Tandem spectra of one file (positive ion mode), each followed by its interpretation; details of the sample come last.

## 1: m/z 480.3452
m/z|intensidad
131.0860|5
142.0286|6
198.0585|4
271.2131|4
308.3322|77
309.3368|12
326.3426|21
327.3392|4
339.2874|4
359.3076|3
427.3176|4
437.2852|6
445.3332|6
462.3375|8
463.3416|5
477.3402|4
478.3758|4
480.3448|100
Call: Tentatively the lipid LPE O-19:1 (C24H50NO6P, [M+H]+). (p = 0.74). RT 9.0 min.
Annotated peaks: 480.3448: precursor; 462.3375: C24H49NO5P+ (H2O lost); 427.3176: C21H48O6P+ (C3H3N lost); 339.2874: C21H39O3+ (C3H12NO3P lost); 326.3426: C21H44NO+ (C3H7O5P lost); 308.3322: C21H42N+ (C3H9O6P lost); 131.0860: C10H11+

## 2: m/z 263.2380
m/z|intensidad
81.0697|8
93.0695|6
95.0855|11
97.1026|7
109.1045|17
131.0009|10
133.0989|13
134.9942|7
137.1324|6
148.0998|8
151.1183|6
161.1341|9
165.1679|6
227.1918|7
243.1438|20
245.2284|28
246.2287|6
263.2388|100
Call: Composition C18H31O+; not identified further. RT 9.1 min.

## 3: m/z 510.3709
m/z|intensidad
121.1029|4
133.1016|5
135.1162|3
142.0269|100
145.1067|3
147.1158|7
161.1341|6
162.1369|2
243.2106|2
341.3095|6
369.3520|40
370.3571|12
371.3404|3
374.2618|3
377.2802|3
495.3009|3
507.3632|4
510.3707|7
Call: Likely CC(C)CCCC(C)C1CCC2C3CC=C4CC(OP(=O)(O)OCCN)CCC4(C)C3CCC12C or a close isomer (C29H52NO4P, [M+H]+). Likely class: Steroids and steroid derivatives. (p = 0.75). RT 9.1 min.
Annotated peaks: 510.3707: precursor; 369.3520: C27H45+ (C2H8NO4P lost); 161.1341: C12H17+; 147.1158: C11H15+; 142.0269: C2H9NO4P+; 133.1016: C10H13+
Candidates for C29H52NO4P [M+H]+, with the chance of each: CC(C)CCCC(C)C1CCC2C3CC=C4CC(OP(=O)(O)OCCN)CCC4(C)C3CCC12C: 0.34; not listed: 0.66

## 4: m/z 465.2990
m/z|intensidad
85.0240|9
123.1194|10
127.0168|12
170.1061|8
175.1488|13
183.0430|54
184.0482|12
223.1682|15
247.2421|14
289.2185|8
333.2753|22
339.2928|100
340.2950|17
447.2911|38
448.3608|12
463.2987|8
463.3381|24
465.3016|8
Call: Tentative composition C23H46O7P+. (p = 0.70). RT 9.2 min.
Annotated peaks: 465.3016: precursor; 447.2911: C23H44O6P+ (H2O lost); 339.2928: C21H39O3+ (C2H7O4P lost); 247.2421: C18H31+; 223.1682: C14H23O2+; 175.1488: C13H19+
Candidates for C23H45O7P [M+H]+, with the chance of each: CCCCCCCCC=CCCCCCCCC(=O)OCC(O)COP(=O)(O)OCC: 0.38; CCCCCCCCC=CCCCCCCCC(=O)OCC(O)COP(=O)(OC)OC: 0.22; not listed: 0.40

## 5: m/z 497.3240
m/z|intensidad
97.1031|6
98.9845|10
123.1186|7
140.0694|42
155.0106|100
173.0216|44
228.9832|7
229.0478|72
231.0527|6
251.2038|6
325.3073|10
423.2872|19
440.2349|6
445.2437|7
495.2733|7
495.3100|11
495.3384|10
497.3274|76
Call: Tentatively the lipid LPG O-18:1 (C24H49O8P, [M+H]+). (p = 0.52). RT 9.2 min.
Annotated peaks: 497.3274: precursor; 423.2872: C21H44O6P+ (C3H6O2 lost); 325.3073: C21H41O2+ (C3H9O6P lost); 173.0216: C3H10O6P+; 155.0106: C3H8O5P+; 123.1186: C9H15+; 98.9845: H4O4P+

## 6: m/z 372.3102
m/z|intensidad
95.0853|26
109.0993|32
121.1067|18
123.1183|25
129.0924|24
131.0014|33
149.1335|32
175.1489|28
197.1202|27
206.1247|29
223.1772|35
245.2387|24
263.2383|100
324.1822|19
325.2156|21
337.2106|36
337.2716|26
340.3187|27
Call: Tentative composition C21H42NO4+. RT 9.3 min.

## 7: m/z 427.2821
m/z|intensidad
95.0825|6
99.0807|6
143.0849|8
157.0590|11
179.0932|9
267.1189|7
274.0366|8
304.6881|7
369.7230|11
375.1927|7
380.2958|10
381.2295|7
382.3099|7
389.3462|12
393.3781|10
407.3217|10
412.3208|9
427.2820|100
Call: Composition C25H40NaO4+; not identified further. Another ion of the same compound would help confirm this. RT 9.3 min.

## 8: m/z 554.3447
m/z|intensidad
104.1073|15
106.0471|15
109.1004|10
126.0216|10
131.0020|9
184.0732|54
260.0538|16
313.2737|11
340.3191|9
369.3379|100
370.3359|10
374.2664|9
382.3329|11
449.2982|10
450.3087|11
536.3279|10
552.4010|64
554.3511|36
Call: Tentatively the lipid LPS 20:0 (C26H52NO9P, [M+H]+). This scan alone may not settle the call. (p = 0.53). RT 9.3 min.
Annotated peaks: 554.3511: precursor; 382.3329: C23H44NO3+ (C3H9O6P lost); 369.3379: C23H45O3+ (C3H8NO6P lost); 340.3191: C21H42NO2+; 313.2737: C19H37O3+; 184.0732: C5H15NO4P+; 109.1004: C8H13+; 104.1073: C5H14NO+

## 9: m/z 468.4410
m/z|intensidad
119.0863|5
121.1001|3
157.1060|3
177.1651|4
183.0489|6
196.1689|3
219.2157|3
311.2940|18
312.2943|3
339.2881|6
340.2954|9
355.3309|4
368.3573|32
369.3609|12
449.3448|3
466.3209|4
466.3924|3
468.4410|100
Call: Composition C29H58NO3+; not identified further. This scan alone may not settle the call. (p = 0.98). RT 9.3 min.
Annotated peaks: 468.4410: precursor; 339.2881: C21H39O3+ (C8H19N lost); 311.2940: C20H39O2+ (C9H19NO lost); 196.1689: C12H22NO+; 177.1651: C13H21+; 121.1001: C9H13+; 119.0863: C9H11+

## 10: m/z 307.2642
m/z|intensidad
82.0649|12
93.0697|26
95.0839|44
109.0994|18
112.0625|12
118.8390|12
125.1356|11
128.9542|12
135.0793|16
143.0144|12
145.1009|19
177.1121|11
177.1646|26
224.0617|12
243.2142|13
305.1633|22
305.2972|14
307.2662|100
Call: Composition C20H35O2+; not identified further. Some main peaks are unassigned, so the spectrum may be mixed. RT 9.4 min.

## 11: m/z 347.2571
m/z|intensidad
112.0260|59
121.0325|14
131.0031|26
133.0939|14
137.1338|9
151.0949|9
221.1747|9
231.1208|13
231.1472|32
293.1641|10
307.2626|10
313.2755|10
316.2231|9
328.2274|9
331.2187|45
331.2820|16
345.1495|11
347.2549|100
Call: Tentative composition C22H35O3+. This scan alone may not settle the call. Some main peaks are unassigned, so the spectrum may be mixed. RT 9.4 min.

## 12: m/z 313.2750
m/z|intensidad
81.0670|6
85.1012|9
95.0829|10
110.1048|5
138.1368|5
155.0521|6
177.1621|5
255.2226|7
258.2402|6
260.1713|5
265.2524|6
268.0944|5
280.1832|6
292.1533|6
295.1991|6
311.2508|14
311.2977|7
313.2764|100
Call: Tentative composition C19H37O3+. This scan alone may not settle the call. RT 9.4 min.

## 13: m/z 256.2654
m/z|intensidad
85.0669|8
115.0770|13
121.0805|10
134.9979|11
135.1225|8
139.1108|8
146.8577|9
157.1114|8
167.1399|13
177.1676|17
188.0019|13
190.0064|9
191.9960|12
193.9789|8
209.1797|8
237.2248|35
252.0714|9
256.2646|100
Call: Tentative composition C16H34NO+. This scan alone may not settle the call. Some main peaks are unassigned, so the spectrum may be mixed. RT 9.4 min.

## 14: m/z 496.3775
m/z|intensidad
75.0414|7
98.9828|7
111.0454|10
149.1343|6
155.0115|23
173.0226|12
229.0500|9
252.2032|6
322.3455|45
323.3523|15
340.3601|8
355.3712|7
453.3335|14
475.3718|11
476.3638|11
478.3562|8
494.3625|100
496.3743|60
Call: Tentative composition C25H55NO6P+. This scan alone may not settle the call. RT 9.5 min.

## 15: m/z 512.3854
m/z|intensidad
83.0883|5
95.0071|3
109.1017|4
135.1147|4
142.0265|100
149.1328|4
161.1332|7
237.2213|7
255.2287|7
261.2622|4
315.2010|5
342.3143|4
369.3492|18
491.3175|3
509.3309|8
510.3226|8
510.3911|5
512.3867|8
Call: Likely formula C29H54NO4P ([M+H]+, ion C29H55NO4P+). Likely class: Steroids and steroid derivatives. This scan alone may not settle the call. (p = 0.76). RT 9.5 min.
Annotated peaks: 512.3867: precursor; 369.3492: C27H45+ (C2H10NO4P lost); 237.2213: C16H29O+; 161.1332: C12H17+; 142.0265: C2H9NO4P+
Candidates for C29H54NO4P [M+H]+, with the chance of each: CC(C)CCCC(C)C1CCC2C3CCC4CC(OP(=O)(O)OCCN)CCC4(C)C3CCC12C (in silico): 0.12; not listed: 0.88

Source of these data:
Sample origin: Mus musculus
Acquired on: maXis
Study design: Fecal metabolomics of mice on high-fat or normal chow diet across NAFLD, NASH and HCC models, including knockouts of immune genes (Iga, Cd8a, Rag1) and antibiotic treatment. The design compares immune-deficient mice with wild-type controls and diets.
Run details: material: feces; health: NASH, HCC, CD8KO; strain: C57Bl/6; method: reverse phase C18, ESI positive, maXis Impact HD; antibiotics: none; genotype: Cd8a knockout; time: 11 months; extract: ethanol-water (9:1); treatment: high-fat diet
Project: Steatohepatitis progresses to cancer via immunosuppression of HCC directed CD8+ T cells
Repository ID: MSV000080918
